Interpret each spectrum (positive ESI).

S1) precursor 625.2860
strong (>30%): 445.314 [C22H46NaO7+] 499.324 [C25H48NaO8+] 527.320 [C26H48NaO9+ (H2O4S lost)]
medium (5-30%): 73.029 [C3H5O2+] 79.055 [C6H7+] 87.044 [C4H7O2+] 89.060 [C4H9O2+] 133.086 445.222 [C20H38NaO7S+] 446.318 500.330 528.323
weak (<5%): 81.070 [C6H9+] 305.158 545.328 [C26H50NaO10+ (SO3 lost)] 607.278 [C26H48NaO12S+ (H2O lost)]
Likely formula C26H50O13S ([M+Na]+, ion C26H50NaO13S+). This ion alone may not settle the call. Confidence 0.80. Retention time: 345 s.

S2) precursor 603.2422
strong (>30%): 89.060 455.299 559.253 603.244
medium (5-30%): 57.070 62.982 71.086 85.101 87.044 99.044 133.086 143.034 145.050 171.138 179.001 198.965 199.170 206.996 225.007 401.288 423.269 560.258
Mass differences fit CO2 to 559.253. Small ions: 171.138 C10H19O2+, 145.050 C6H9O4+, 143.034 C6H7O4+, 99.044 C5H7O2+, 89.060 C4H9O2+, 87.044 C4H7O2+, 85.101 C6H13+, 71.086 C5H11+, 57.070 C4H9+. Often a marker: 89.060 (polyethylene glycol unit); isomers are possible. Retention time: 346 s.

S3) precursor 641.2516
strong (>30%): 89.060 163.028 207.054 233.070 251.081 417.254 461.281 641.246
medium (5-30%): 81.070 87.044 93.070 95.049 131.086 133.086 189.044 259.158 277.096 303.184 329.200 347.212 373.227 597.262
Mass differences fit CO2 to 597.262. Small ions: 131.086 C10H11+, 95.049 C6H7O+, 93.070 C7H9+, 89.060 C4H9O2+, 87.044 C4H7O2+, 81.070 C6H9+. Often a marker: 89.060 (polyethylene glycol unit); isomers are possible. Retention time: 350 s.

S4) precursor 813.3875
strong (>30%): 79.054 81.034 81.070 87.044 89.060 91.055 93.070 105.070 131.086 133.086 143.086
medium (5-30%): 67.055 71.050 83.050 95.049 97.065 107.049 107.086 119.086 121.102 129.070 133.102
Small ions: 143.086 C11H11+, 131.086 C10H11+, 129.070 C10H9+, 121.102 C9H13+, 119.086 C9H11+, 107.086 C8H11+, 107.049 C7H7O+, 105.070 C8H9+, 97.065 C6H9O+, 95.049 C6H7O+, 93.070 C7H9+, 91.055 C7H7+, 89.060 C4H9O2+, 87.044 C4H7O2+, 83.050 C5H7O+, 81.070 C6H9+, 81.034 C5H5O+, 79.054 C6H7+, 71.050 C4H7O+, 67.055 C5H7+. Often a marker: 91.055 (benzyl or tropylium), 89.060 (polyethylene glycol unit); isomers are possible. Retention time: 349 s.

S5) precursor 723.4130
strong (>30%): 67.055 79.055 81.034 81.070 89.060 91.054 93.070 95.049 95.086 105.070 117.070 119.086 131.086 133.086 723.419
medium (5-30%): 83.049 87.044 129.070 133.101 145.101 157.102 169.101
Ranked ion formulas (unconfirmed): C42H59O10+ (100% of fragment height). Small ions: 169.101 C13H13+, 157.102 C12H13+, 145.101 C11H13+, 131.086 C10H11+, 129.070 C10H9+, 119.086 C9H11+, 117.070 C9H9+, 105.070 C8H9+, 95.086 C7H11+, 95.049 C6H7O+, 93.070 C7H9+, 91.054 C7H7+, 89.060 C4H9O2+, 87.044 C4H7O2+, 83.049 C5H7O+, 81.070 C6H9+, 81.034 C5H5O+, 79.055 C6H7+, 67.055 C5H7+. Often a marker: 91.054 (benzyl or tropylium), 89.060 (polyethylene glycol unit); isomers are possible. Retention time: 345 s.

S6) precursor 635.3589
strong (>30%): 89.060 [C4H9O2+] 95.049 [C6H7O+] 157.102 [C12H13+] 199.148 [C15H19+] 257.190 [C18H25O+] 635.363 [C29H56NaO13+ (precursor)]
medium (5-30%): 81.070 [C6H9+] 93.070 [C7H9+] 95.086 [C7H11+] 105.070 [C8H9+] 117.070 [C9H9+] 119.086 [C9H11+] 131.086 [C10H11+] 133.101 143.086 [C11H11+] 145.101 [C11H13+] 159.117 [C12H15+] 173.133 [C13H17+] 200.152 239.180 [C18H23+] 258.194 317.212 [C20H29O3+]
Likely formula C29H56O13 ([M+Na]+, ion C29H56NaO13+). This ion alone may not settle the call. Confidence 0.83. Retention time: 346 s.

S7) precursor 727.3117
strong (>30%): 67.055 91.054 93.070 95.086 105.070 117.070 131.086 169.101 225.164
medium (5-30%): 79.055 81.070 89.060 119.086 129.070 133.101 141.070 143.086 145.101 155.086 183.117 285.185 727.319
Ranked ion formulas (unconfirmed): C42H47O11+ (100% of fragment height); C30H51N2O18+ (100% of fragment height). If right, neutral C42H46O11, [M+H]+. Assuming C42H47O11+: main product ions: 285.185 C19H25O2+, 225.164 C17H21+, 183.117 C14H15+, 169.101 C13H13+, 155.086 C12H11+, 145.101 C11H13+, 143.086 C11H11+, 141.070 C11H9+, 131.086 C10H11+, 129.070 C10H9+, 119.086 C9H11+, 117.070 C9H9+, 105.070 C8H9+, 95.086 C7H11+, 93.070 C7H9+, 91.054 C7H7+, 81.070 C6H9+, 79.055 C6H7+, 67.055 C5H7+. Retention time: 350 s.

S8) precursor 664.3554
strong (>30%): 57.070 [C4H9+] 71.086 [C5H11+] 85.101 [C6H13+] 89.060 [C4H9O2+] 133.086 179.001 [C5H7O5S+] 206.996 [C6H7O6S+] 225.007 [C6H9O7S+] 485.245
medium (5-30%): 71.050 [C4H7O+] 73.065 [C4H9O+] 81.070 [C6H9+] 93.070 [C7H9+] 95.086 [C7H11+] 97.065 [C6H9O+] 99.044 [C5H7O2+] 121.101 [C9H13+] 131.086 [C10H11+] 133.101 143.034 [C6H7O4+] 145.050 [C6H9O4+] 177.113
Tentative composition C28H58NO14S+. Confidence 0.68. Retention time: 348 s.

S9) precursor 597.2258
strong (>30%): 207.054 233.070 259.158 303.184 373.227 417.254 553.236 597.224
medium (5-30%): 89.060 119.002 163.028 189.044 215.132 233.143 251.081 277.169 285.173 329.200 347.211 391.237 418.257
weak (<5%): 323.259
Mass differences fit CO2 to 553.236. Small ions: 89.060 C4H9O2+. Retention time: 346 s.

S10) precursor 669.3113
strong (>30%): 489.341 [C24H50NaO8+] 543.351 [C27H52NaO9+] 571.346 [C28H52NaO10+ (H2O4S lost)]
medium (5-30%): 67.055 [C5H7+] 73.029 [C3H5O2+] 79.055 [C6H7+] 81.034 [C5H5O+] 81.070 [C6H9+] 87.044 [C4H7O2+] 89.060 [C4H9O2+] 91.054 [C7H7+] 95.085 [C7H11+] 131.086 [C10H11+] 133.086 269.211 [C16H29O3+] 490.343 544.356 572.350 589.356 [C28H54NaO11+ (SO3 lost)]
weak (<5%): 83.049 [C5H7O+] 93.070 [C7H9+] 669.317 [C28H54NaO14S+ (precursor)]
Likely formula C28H54O14S ([M+Na]+, ion C28H54NaO14S+). This ion alone may not settle the call. Confidence 0.77. Retention time: 347 s.

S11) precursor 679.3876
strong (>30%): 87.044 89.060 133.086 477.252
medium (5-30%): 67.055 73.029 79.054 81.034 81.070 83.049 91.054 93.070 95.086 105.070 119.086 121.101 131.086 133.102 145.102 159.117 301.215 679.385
Small ions: 159.117 C12H15+, 145.102 C11H13+, 131.086 C10H11+, 121.101 C9H13+, 119.086 C9H11+, 105.070 C8H9+, 95.086 C7H11+, 93.070 C7H9+, 91.054 C7H7+, 89.060 C4H9O2+, 87.044 C4H7O2+, 83.049 C5H7O+, 81.070 C6H9+, 81.034 C5H5O+, 79.054 C6H7+, 73.029 C3H5O2+, 67.055 C5H7+. Often a marker: 91.054 (benzyl or tropylium), 89.060 (polyethylene glycol unit); isomers are possible. Retention time: 347 s.

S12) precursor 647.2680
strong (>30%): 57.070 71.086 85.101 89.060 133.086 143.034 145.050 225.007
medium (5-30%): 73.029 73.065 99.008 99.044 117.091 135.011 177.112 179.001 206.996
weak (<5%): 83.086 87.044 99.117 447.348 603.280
Small ions: 145.050 C6H9O4+, 143.034 C6H7O4+, 117.091 C6H13O2+, 99.044 C5H7O2+, 99.008 C4H3O3+, 89.060 C4H9O2+, 85.101 C6H13+, 73.065 C4H9O+, 73.029 C3H5O2+, 71.086 C5H11+, 57.070 C4H9+. Often a marker: 89.060 (polyethylene glycol unit); isomers are possible. Retention time: 350 s.

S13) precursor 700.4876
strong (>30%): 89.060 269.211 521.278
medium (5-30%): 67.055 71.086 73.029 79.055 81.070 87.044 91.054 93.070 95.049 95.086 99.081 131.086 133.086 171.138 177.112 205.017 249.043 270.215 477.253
Small ions: 171.138 C10H19O2+, 131.086 C10H11+, 99.081 C6H11O+, 95.086 C7H11+, 95.049 C6H7O+, 93.070 C7H9+, 91.054 C7H7+, 89.060 C4H9O2+, 87.044 C4H7O2+, 81.070 C6H9+, 79.055 C6H7+, 73.029 C3H5O2+, 71.086 C5H11+, 67.055 C5H7+. Often a marker: 89.060 (polyethylene glycol unit); isomers are possible. Retention time: 349 s.

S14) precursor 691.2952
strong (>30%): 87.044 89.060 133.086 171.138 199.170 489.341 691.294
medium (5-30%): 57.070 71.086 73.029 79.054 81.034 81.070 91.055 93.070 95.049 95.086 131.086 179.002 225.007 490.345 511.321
Ranked ion formulas (unconfirmed): C36H51O9S2+ (100% of fragment height). Small ions: 171.138 C10H19O2+, 131.086 C10H11+, 95.086 C7H11+, 95.049 C6H7O+, 93.070 C7H9+, 91.055 C7H7+, 89.060 C4H9O2+, 87.044 C4H7O2+, 81.070 C6H9+, 81.034 C5H5O+, 79.054 C6H7+, 73.029 C3H5O2+, 71.086 C5H11+, 57.070 C4H9+. Often a marker: 89.060 (polyethylene glycol unit); isomers are possible. Retention time: 348 s.

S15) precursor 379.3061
strong (>30%): 89.060 [C4H9O2+] 133.086
medium (5-30%): 57.070 [C4H9+] 71.086 [C5H11+] 73.065 [C4H9O+] 85.101 [C6H13+] 177.113 239.150 [C10H23O6+]
[M+H]+ of C20H42O6; a weak lead is 2-[2-[2-[2-(2-decoxyethoxy)ethoxy]ethoxy]ethoxy]ethanol, CCCCCCCCCCOCCOCCOCCOCCOCCO or something close to it. Class: Organooxygen compounds. Confidence 0.53. Retention time: 347 s.
Candidates for C20H42O6 [M+H]+, with the chance of each: 2-[2-[2-[2-(2-decoxyethoxy)ethoxy]ethoxy]ethoxy]ethanol, CCCCCCCCCCOCCOCCOCCOCCOCCO 0.53; CCCCCCC(C)CCOCCOCCOCCOCCOCCO 0.03; something else 0.44

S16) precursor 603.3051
strong (>30%): 57.070 [C4H9+] 71.086 [C5H11+] 85.101 [C6H13+] 89.060 [C4H9O2+] 133.086 143.034 [C6H7O4+] 145.050 [C6H9O4+] 225.007 [C6H9O7S+]
medium (5-30%): 73.065 [C4H9O+] 99.008 [C4H3O3+] 99.044 [C5H7O2+] 135.011 [C4H7O3S+] 177.112 179.001 [C5H7O5S+] 206.996 [C6H7O6S+]
weak (<5%): 73.029 [C3H5O2+] 117.091 [C6H13O2+]
Tentative composition C26H51O13S+. Confidence 0.82. Retention time: 349 s.

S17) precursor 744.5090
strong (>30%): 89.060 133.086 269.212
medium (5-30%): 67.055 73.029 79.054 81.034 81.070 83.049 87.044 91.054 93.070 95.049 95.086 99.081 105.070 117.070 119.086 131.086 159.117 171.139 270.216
Ranked ion formulas (unconfirmed): C36H74NO14+ (97% of fragment height). Small ions: 171.139 C10H19O2+, 159.117 C12H15+, 131.086 C10H11+, 119.086 C9H11+, 117.070 C9H9+, 105.070 C8H9+, 99.081 C6H11O+, 95.086 C7H11+, 95.049 C6H7O+, 93.070 C7H9+, 91.054 C7H7+, 89.060 C4H9O2+, 87.044 C4H7O2+, 83.049 C5H7O+, 81.070 C6H9+, 81.034 C5H5O+, 79.054 C6H7+, 73.029 C3H5O2+, 67.055 C5H7+. Often a marker: 89.060 (polyethylene glycol unit); isomers are possible. Retention time: 349 s.

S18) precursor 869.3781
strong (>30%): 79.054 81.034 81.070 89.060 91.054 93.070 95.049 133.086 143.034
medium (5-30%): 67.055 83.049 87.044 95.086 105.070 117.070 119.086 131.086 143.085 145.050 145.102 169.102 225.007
Small ions: 169.102 C13H13+, 145.102 C11H13+, 145.050 C6H9O4+, 143.085 C11H11+, 131.086 C10H11+, 119.086 C9H11+, 117.070 C9H9+, 105.070 C8H9+, 95.086 C7H11+, 95.049 C6H7O+, 93.070 C7H9+, 91.054 C7H7+, 89.060 C4H9O2+, 87.044 C4H7O2+, 83.049 C5H7O+, 81.070 C6H9+, 81.034 C5H5O+, 79.054 C6H7+, 67.055 C5H7+. Often a marker: 91.054 (benzyl or tropylium), 89.060 (polyethylene glycol unit); isomers are possible. Retention time: 347 s.

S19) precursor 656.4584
strong (>30%): 89.060 [C4H9O2+] 171.138 [C10H19O2+] 269.211 [C16H29O3+]
medium (5-30%): 57.071 [C4H9+] 73.029 [C3H5O2+] 85.065 [C5H9O+] 87.044 [C4H7O2+] 133.086 270.214
weak (<5%): 79.055 [C6H7+] 81.070 [C6H9+] 95.086 [C7H11+] 177.112
Likely formula C32H62O12 ([M+NH4]+, ion C32H66NO12+). Confidence 0.71. Retention time: 346 s.

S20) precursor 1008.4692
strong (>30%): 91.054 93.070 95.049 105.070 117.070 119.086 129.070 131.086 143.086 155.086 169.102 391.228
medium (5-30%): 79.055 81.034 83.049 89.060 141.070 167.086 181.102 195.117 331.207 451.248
Small ions: 169.102 C13H13+, 155.086 C12H11+, 143.086 C11H11+, 141.070 C11H9+, 131.086 C10H11+, 129.070 C10H9+, 119.086 C9H11+, 117.070 C9H9+, 105.070 C8H9+, 95.049 C6H7O+, 93.070 C7H9+, 91.054 C7H7+, 89.060 C4H9O2+, 83.049 C5H7O+, 81.034 C5H5O+, 79.055 C6H7+. Often a marker: 91.054 (benzyl or tropylium), 89.060 (polyethylene glycol unit); isomers are possible. Retention time: 347 s.

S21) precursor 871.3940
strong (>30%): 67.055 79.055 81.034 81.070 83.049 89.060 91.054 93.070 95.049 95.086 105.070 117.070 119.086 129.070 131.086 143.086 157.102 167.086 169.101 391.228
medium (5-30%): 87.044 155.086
Small ions: 169.101 C13H13+, 157.102 C12H13+, 155.086 C12H11+, 143.086 C11H11+, 131.086 C10H11+, 129.070 C10H9+, 119.086 C9H11+, 117.070 C9H9+, 105.070 C8H9+, 95.086 C7H11+, 95.049 C6H7O+, 93.070 C7H9+, 91.054 C7H7+, 89.060 C4H9O2+, 87.044 C4H7O2+, 83.049 C5H7O+, 81.070 C6H9+, 81.034 C5H5O+, 79.055 C6H7+, 67.055 C5H7+. Often a marker: 91.054 (benzyl or tropylium), 89.060 (polyethylene glycol unit); isomers are possible. Retention time: 344 s.

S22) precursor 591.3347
strong (>30%): 591.336 [C27H52NaO12+ (precursor)]
medium (5-30%): 87.044 [C4H7O2+] 89.060 [C4H9O2+] 133.086
weak (<5%): 69.070 [C5H9+] 73.029 [C3H5O2+] 79.054 [C6H7+] 81.070 [C6H9+] 93.070 [C7H9+] 95.085 [C7H11+] 103.039 [C4H7O3+] 105.070 [C8H9+] 109.101 [C8H13+] 119.086 [C9H11+] 121.101 [C9H13+] 133.101 143.034 [C6H7O4+] 145.102 [C11H13+] 173.132 [C13H17+] 177.113 273.185 [C18H25O2+] 274.189
Likely formula C27H52O12 ([M+Na]+, ion C27H52NaO12+). Class: Carboxylic acids and derivatives. This ion alone may not settle the call. Confidence 0.88. Retention time: 348 s.

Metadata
MS platform: Q Exactive
Study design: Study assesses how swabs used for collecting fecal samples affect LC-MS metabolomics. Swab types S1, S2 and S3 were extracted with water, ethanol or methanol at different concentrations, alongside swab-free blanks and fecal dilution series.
Method: C18 RP-UHPLC Q Exactive positive
Run type: blank
Study: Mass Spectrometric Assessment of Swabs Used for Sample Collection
